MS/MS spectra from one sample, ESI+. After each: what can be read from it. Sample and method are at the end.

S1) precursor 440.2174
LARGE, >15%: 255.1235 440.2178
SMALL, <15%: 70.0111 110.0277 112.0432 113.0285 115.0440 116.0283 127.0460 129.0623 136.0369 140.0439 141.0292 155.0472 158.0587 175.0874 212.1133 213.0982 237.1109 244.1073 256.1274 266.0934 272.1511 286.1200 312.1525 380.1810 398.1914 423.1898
Neutral losses: NH3 to 423.1898. Fragments with one fitting formula: 141.0292 C5H5N2O3+. Formula: undetermined. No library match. Eluted at 26 s.

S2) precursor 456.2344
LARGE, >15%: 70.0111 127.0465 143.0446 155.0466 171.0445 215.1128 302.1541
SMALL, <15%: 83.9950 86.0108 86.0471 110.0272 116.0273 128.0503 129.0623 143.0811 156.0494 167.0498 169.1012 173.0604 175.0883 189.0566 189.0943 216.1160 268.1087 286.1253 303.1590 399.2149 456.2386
Fragments with one fitting formula: 169.1012 C13H13+, 143.0811 C6H11N2O2+, 143.0446 C5H7N2O3+. Formula: undetermined. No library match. Eluted at 140 s.

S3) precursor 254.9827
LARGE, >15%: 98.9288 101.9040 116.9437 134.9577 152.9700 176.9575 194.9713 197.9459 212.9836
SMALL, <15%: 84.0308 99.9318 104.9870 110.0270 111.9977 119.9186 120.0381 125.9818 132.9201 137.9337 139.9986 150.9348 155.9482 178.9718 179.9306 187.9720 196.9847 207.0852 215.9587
Reads as inorganic or metal-containing ion. Eluted at 235 s.

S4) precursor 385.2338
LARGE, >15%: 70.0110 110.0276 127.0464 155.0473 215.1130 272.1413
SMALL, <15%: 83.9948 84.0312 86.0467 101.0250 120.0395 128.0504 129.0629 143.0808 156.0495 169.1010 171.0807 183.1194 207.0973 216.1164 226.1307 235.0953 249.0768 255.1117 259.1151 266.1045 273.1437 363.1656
Fragments with one fitting formula: 169.1010 C13H13+, 143.0808 C6H11N2O2+. Formula: undetermined. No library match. Eluted at 158 s.

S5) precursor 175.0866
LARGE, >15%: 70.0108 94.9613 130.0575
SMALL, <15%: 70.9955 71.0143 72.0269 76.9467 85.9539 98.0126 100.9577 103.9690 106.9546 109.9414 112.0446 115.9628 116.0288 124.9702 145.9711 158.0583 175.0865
Reads as inorganic or metal-containing ion. A better scan would help confirm this. Eluted at 18 s.

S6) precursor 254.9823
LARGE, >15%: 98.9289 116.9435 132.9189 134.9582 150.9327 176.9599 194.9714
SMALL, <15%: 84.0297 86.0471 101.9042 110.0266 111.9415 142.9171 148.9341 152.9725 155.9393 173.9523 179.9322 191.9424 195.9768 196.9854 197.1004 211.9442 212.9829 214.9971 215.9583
Reads as inorganic or metal-containing ion. Eluted at 106 s.

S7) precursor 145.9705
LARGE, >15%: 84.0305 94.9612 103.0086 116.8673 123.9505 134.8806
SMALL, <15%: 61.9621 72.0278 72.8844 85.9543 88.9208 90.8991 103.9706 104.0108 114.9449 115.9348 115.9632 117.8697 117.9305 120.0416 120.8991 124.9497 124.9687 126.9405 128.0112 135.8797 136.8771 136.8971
Reads as inorganic or metal-containing ion. Eluted at 26 s.

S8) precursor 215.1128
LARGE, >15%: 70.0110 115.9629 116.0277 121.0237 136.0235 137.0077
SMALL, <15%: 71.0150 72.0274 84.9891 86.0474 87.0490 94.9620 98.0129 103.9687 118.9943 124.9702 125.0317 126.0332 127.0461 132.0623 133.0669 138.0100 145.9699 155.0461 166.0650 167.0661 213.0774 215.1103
Reads as inorganic or metal-containing ion. A better scan would help confirm this. Eluted at 21 s.

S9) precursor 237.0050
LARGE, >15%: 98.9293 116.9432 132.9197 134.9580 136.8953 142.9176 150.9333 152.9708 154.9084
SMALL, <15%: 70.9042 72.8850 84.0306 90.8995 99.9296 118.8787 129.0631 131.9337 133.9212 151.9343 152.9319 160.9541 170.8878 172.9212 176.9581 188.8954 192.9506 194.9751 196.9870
Reads as inorganic or metal-containing ion. Eluted at 12 s.

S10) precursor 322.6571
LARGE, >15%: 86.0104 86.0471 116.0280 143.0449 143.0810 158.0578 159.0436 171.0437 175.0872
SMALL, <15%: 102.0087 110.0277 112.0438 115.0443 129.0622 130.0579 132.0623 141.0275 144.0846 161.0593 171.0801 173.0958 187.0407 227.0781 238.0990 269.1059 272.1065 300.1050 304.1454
Formula: undetermined. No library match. Eluted at 48 s.

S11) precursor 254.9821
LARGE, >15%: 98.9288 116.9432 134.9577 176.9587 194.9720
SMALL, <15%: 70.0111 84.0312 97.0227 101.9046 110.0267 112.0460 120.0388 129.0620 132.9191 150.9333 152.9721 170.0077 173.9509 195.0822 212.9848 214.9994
Reads as inorganic or metal-containing ion. Eluted at 67 s.

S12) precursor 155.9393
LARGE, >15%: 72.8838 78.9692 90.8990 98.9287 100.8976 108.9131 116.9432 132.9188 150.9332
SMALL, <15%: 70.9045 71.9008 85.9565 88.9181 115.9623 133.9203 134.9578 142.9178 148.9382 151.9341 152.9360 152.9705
Reads as inorganic or metal-containing ion. Eluted at 5 s.

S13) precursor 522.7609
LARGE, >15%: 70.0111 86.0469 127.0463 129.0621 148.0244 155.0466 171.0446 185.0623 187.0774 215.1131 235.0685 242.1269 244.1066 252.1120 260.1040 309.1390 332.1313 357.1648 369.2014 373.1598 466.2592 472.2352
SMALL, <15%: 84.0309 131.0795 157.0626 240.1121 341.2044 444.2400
Formula: undetermined. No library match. Eluted at 141 s.

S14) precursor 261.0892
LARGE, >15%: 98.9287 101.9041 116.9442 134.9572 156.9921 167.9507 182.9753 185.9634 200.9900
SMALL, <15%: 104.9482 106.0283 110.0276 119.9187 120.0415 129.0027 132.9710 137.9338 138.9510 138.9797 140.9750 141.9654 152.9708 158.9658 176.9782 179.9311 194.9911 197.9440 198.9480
Reads as inorganic or metal-containing ion. Eluted at 232 s.

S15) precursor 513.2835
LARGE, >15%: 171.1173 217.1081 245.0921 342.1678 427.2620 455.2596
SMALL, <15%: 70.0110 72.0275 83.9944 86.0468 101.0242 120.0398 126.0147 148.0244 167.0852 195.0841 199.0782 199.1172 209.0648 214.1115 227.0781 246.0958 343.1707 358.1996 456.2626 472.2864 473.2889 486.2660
Fragments with one fitting formula: 171.1173 C13H15+, 101.0242 C4H5O3+. Formula: undetermined. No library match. Eluted at 199 s.

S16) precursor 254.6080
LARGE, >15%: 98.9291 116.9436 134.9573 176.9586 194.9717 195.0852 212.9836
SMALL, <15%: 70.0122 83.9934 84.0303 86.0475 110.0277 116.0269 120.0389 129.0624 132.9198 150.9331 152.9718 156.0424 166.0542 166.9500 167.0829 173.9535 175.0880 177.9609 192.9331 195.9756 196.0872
Reads as inorganic or metal-containing ion. A better scan would help confirm this. Eluted at 50 s.

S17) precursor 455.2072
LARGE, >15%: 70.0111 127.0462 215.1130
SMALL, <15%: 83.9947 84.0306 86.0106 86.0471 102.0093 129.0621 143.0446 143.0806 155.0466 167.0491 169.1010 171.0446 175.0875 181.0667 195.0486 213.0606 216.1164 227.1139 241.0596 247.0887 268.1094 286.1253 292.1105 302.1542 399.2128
Fragments with one fitting formula: 169.1010 C13H13+, 143.0446 C5H7N2O3+. Formula: undetermined. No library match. Eluted at 136 s.

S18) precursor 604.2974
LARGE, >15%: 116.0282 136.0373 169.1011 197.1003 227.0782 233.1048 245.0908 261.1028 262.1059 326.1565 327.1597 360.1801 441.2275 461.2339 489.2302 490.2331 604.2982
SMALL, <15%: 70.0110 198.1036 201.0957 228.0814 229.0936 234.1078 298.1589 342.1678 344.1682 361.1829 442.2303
Fragments with one fitting formula: 169.1011 C13H13+. Formula candidates: C32H46NO8S+ 0.13. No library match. Eluted at 157 s.

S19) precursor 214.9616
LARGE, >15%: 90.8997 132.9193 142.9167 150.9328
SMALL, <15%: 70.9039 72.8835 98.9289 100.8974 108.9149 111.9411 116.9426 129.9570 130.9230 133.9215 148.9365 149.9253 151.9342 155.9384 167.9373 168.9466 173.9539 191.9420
Reads as inorganic or metal-containing ion. Eluted at 11 s.

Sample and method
Organism or sample type: Bacteroides thetaiotaomicron
MS platform: impact HD
Study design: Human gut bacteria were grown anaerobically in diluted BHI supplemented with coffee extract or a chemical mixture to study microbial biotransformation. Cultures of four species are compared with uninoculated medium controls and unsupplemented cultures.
Setting: anaerobic
Time: 48 h
Extract: 50% methanol-water
Strain: VPI-5482
Treatment: no supplement (control)
Medium: diluted BHI
Project: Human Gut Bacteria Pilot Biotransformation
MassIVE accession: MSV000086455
